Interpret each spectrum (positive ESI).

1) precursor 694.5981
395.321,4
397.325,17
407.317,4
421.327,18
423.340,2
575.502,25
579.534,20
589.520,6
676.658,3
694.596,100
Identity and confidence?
C42H80NO6+; most likely C42H76O6 as [M+NH4]+. No structure assigned. Likely class: Glycerolipids. A better scan would help confirm this. Estimated probability 0.88. Retention 527 s.
Peaks:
- m/z 407.317 C25H43O4+
- m/z 575.502 C37H67O4+
- m/z 579.534 C37H71O4+
- m/z 589.520 C38H69O4+
- m/z 694.596 C42H80NO6+ precursor

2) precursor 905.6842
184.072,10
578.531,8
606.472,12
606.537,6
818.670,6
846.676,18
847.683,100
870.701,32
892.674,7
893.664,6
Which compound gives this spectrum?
Tentative composition C52H98KO9+. Another ion of the same compound would help confirm this. Estimated probability 0.68. Retention 534 s.
Peaks:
- m/z 184.072 C9H12O4+•
- m/z 847.683 C50H96KO7+ (loss of C2H2O2)

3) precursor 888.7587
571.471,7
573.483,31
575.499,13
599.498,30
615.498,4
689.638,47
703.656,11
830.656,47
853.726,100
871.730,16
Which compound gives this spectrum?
Ion formula C55H102NO7+; adduct and structure open. A better scan would help confirm this. Retention 536 s.

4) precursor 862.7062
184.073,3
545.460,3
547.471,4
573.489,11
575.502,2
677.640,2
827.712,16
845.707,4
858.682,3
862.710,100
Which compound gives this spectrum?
Ion formula C50H97NNaO8+; adduct and structure open. Another ion of the same compound would help confirm this. Retention 534 s.

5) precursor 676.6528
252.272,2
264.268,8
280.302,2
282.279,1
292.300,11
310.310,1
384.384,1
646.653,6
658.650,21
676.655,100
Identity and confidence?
Tentatively the lipid Cer 44:2;O2 (C44H85NO3, [M+H]+). Estimated probability 0.57. Retention 519 s.
Peaks:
- m/z 264.268 C18H34N+
- m/z 282.279 C18H36NO+
- m/z 292.300 C20H38N+
- m/z 310.310 C20H40NO+
- m/z 384.384 C24H50NO2+
- m/z 646.653 C43H84NO2+ (loss of CH2O)
- m/z 658.650 C44H84NO2+ (loss of H2O)
- m/z 676.655 C44H86NO3+ precursor

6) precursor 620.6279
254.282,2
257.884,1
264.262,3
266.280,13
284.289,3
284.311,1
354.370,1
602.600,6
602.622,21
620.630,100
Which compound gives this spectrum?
Reads as inorganic or metal-containing ion. Estimated probability 0.80. Retention 532 s.

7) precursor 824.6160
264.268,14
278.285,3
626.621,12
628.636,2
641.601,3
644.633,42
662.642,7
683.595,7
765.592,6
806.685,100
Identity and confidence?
Tentative composition C47H87NO8P+. Retention 490 s.

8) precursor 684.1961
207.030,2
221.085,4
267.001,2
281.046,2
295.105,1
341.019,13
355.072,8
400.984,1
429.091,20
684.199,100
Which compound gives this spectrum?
Reads as siloxane background ion. Estimated probability 0.95. Retention 479 s.

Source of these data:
Organism: Mus musculus
Time: 16 weeks of age
Material: sciatic nerve
Treatment: high-fat diet
Strain: C57BL/6
Study: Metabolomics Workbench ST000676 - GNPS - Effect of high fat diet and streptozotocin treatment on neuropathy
